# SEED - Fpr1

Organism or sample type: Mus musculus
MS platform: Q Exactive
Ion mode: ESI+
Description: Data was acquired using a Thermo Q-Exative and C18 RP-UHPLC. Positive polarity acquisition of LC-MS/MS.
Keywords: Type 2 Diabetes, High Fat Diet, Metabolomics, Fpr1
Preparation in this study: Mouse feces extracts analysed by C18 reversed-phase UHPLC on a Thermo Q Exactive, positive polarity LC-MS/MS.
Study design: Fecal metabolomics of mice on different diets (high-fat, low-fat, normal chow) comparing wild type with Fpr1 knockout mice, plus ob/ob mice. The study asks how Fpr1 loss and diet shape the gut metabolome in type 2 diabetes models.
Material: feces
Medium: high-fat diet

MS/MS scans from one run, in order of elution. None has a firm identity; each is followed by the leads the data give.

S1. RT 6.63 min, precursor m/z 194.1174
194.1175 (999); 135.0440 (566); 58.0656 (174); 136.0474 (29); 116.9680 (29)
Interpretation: [M]+ of C11H16NO2; best candidate, uncertain: (4-carboxyphenyl)methyl-trimethylazanium, C[N+](C)(C)Cc1ccc(C(=O)O)cc1.
Peak formulas, by exact mass: 58.0656: C3H8N+; 135.0440: C8H7O2+; 194.1175: C11H16NO2+ (precursor)
Structure candidates for C11H16NO2 [M]+, most likely first: (4-carboxyphenyl)methyl-trimethylazanium, C[N+](C)(C)Cc1ccc(C(=O)O)cc1 (0.58); (3-carboxyphenyl)methyl-trimethylazanium, C[N+](C)(C)Cc1cccc(C(=O)O)c1 (0.06); other (0.36)

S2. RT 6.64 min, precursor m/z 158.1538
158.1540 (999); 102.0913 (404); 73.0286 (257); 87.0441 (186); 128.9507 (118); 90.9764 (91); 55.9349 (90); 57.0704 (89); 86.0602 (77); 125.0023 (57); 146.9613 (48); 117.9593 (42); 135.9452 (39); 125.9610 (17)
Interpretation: Likely formula C9H19NO ([M+H]+, ion C9H20NO+).

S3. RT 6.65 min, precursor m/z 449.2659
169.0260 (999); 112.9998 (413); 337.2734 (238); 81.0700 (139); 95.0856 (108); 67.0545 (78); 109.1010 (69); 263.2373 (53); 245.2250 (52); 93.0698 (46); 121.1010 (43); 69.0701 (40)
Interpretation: [M+H]+ of C22H41O7P; a weak lead is CCCCCC=CCC=CCCCCCCCC(=O)OCC(O)COP(=O)(O)OC or something close to it.
Peak formulas, by exact mass: 67.0545: C5H7+; 69.0701: C5H9+; 81.0700: C6H9+; 93.0698: C7H9+; 95.0856: C7H11+; 109.1010: C8H13+; 112.9998: CH6O4P+; 121.1010: C9H13+; 169.0260: C4H10O5P+; 263.2373: C18H31O+; 337.2734: C21H37O3+
Structure candidates for C22H41O7P [M+H]+, most likely first: CCCCCC=CCC=CCCCCCCCC(=O)OCC(O)COP(=O)(O)OC (0.53); CCCCCC=CCC=CCCCCCCCC(=O)OC(CO)COP(=O)(O)OC (in silico) (0.04); other (0.43)

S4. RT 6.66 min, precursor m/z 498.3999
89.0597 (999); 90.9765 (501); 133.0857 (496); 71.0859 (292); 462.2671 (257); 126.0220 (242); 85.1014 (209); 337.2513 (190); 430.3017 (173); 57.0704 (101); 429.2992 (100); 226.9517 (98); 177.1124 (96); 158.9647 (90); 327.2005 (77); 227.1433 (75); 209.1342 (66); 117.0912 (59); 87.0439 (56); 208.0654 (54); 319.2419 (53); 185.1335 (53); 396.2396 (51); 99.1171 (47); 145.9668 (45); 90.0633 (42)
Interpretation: [M+NH4]+ of C25H52O8; a weak lead is CCCCCCCCCCCOCCOCCOCCOCCOCCOCCOCCO or something close to it.
Peak formulas, by exact mass: 57.0704: C4H9+; 71.0859: C5H11+; 85.1014: C6H13+; 87.0439: C4H7O2+; 89.0597: C4H9O2+; 99.1171: C7H15+; 117.0912: C6H13O2+; 133.0857: C6H13O3+; 177.1124: C8H17O4+; 227.1433: C16H19O+; 327.2005: C14H31O8+
Structure candidates for C25H52O8 [M+NH4]+, most likely first: CCCCCCCCCCCOCCOCCOCCOCCOCCOCCOCCO (0.59); other (0.41)

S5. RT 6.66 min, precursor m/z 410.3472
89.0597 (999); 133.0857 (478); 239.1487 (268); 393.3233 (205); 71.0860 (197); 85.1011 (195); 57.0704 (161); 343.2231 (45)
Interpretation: [M+NH4]+ of C21H44O6; a weak lead is 2-[2-[2-[2-(2-undecoxyethoxy)ethoxy]ethoxy]ethoxy]ethanol, CCCCCCCCCCCOCCOCCOCCOCCOCCO or something close to it. Likely class: Organooxygen compounds.
Peak formulas, by exact mass: 57.0704: C4H9+; 71.0860: C5H11+; 85.1011: C6H13+; 239.1487: C10H23O6+
Structure candidates for C21H44O6 [M+NH4]+, most likely first: 2-[2-[2-[2-(2-undecoxyethoxy)ethoxy]ethoxy]ethoxy]ethanol, CCCCCCCCCCCOCCOCCOCCOCCOCCO (0.58); CC(C)CCCCCCCCOCCOCCOCCOCCOCCO (0.06); CCCCCCCC(C)CCOCCOCCOCCOCCOCCO (0.05); CCC(C)CCCCCCCOCCOCCOCCOCCOCCO (0.05); other (0.26)

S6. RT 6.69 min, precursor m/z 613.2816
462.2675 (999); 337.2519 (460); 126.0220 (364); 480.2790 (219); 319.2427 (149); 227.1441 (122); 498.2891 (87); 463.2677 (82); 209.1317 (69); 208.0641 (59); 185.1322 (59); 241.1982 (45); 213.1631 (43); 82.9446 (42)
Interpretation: The ion is C26H49N2O10S2+. Likely class: Steroids and steroid derivatives.
Peak formulas, by exact mass: 126.0220: C2H8NO3S+; 185.1322: C14H17+; 208.0641: C7H14NO4S+; 213.1631: C16H21+; 241.1982: C15H29S+; 463.2677: C22H43N2O4S2+

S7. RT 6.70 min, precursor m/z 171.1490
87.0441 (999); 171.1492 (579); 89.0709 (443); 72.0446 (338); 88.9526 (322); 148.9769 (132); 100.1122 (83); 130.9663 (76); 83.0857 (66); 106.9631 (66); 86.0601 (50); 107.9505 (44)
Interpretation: Likely formula C9H18N2O ([M+H]+, ion C9H19N2O+). Some main peaks are unassigned, so the spectrum may be mixed.

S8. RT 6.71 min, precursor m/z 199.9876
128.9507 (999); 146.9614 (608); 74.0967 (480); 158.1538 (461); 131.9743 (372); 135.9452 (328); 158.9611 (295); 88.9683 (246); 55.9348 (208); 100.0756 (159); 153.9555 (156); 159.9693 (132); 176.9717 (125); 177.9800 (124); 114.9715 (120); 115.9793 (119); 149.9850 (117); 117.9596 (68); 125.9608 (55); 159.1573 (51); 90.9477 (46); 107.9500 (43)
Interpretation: Reads as inorganic or metal-containing ion.

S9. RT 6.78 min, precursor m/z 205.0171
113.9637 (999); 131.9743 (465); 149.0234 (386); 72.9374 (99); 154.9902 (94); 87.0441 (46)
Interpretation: Reads as inorganic or metal-containing ion.

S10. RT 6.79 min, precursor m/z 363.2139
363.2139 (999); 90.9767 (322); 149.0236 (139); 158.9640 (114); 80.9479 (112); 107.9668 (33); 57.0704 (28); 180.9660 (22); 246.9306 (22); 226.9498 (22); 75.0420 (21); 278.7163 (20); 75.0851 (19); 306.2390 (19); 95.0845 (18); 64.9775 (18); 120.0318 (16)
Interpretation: Tentative composition C19H32NaO5+. Another ion of the same compound would help confirm this.

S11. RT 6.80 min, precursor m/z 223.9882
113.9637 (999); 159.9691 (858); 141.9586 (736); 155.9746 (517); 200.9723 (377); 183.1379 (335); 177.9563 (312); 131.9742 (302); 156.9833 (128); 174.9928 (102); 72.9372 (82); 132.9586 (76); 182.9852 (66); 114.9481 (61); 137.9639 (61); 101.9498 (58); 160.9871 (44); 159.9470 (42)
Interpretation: Reads as inorganic or metal-containing ion.

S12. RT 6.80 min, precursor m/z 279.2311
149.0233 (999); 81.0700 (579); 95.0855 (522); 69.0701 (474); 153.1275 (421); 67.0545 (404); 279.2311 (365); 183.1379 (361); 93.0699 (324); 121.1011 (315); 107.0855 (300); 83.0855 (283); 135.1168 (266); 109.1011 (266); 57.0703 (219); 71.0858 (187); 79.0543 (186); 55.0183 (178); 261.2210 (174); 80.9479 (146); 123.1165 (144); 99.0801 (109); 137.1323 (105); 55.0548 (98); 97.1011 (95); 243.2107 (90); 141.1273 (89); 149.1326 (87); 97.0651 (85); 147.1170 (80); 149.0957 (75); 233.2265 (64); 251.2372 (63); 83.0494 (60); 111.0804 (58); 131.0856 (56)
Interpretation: The ion is C18H31O2+.
Peak formulas, by exact mass: 55.0183: C3H3O+; 55.0548: C4H7+; 57.0703: C4H9+; 67.0545: C5H7+; 69.0701: C5H9+; 71.0858: C5H11+; 79.0543: C6H7+; 81.0700: C6H9+; 83.0494: C5H7O+; 83.0855: C6H11+; 93.0699: C7H9+; 95.0855: C7H11+; 97.0651: C6H9O+; 97.1011: C7H13+; 99.0801: C6H11O+; 107.0855: C8H11+; 109.1011: C8H13+; 111.0804: C7H11O+; 121.1011: C9H13+; 123.1165: C9H15+; 131.0856: C10H11+; 135.1168: C10H15+; 137.1323: C10H17+; 141.1273: C9H17O+; 147.1170: C11H15+; 149.0957: C10H13O+; 149.1326: C11H17+; 153.1275: C10H17O+; 183.1379: C11H19O2+; 233.2265: C17H29+; 243.2107: C18H27+; 251.2372: C17H31O+; 261.2210: C18H29O+; 279.2311: C18H31O2+ (precursor)

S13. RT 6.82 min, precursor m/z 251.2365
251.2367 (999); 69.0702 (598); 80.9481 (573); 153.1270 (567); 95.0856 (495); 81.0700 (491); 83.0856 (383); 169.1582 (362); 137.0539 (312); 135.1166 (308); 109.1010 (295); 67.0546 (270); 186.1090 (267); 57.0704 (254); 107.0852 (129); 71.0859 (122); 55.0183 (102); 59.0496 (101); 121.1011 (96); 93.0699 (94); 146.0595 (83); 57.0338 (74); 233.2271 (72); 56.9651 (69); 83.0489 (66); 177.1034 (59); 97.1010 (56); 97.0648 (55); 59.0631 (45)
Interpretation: Likely formula C17H30O ([M+H]+, ion C17H31O+). Likely class: Organooxygen compounds.
Peak formulas, by exact mass: 55.0183: C3H3O+; 57.0338: C3H5O+; 57.0704: C4H9+; 59.0496: C3H7O+; 67.0546: C5H7+; 69.0702: C5H9+; 71.0859: C5H11+; 81.0700: C6H9+; 83.0489: C5H7O+; 83.0856: C6H11+; 93.0699: C7H9+; 95.0856: C7H11+; 97.0648: C6H9O+; 97.1010: C7H13+; 107.0852: C8H11+; 109.1010: C8H13+; 121.1011: C9H13+; 135.1166: C10H15+; 153.1270: C10H17O+; 169.1582: C11H21O+; 233.2271: C17H29+; 251.2367: C17H31O+ (precursor)
Structure candidates for C17H30O [M+H]+, most likely first: CCCCCCCCC(=O)C=CC1CCCCC1 (in silico) (0.11); other (0.89)

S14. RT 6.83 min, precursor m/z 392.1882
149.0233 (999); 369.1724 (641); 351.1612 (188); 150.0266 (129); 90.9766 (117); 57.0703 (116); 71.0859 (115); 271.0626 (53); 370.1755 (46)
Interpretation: Tentative composition C21H30NO4S+. This spectrum alone may not be enough to confirm it.
Peak formulas, by exact mass: 57.0703: C4H9+; 71.0859: C5H11+; 149.0233: C8H5O3+; 351.1612: C19H27O4S+

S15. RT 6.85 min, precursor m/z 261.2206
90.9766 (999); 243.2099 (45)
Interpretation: Tentative composition C18H29O+. Another ion of the same compound would help confirm this. Some main peaks are unassigned, so the spectrum may be mixed.

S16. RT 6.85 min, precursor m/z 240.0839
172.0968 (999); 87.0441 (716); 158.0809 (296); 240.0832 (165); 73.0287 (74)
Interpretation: Tentative composition C9H15NNaO5+. Another ion of the same compound would help confirm this.
Peak formulas, by exact mass: 73.0287: C3H5O2+; 87.0441: C4H7O2+; 158.0809: C7H12NO3+; 172.0968: C8H14NO3+; 240.0832: C9H15NNaO5+ (precursor)
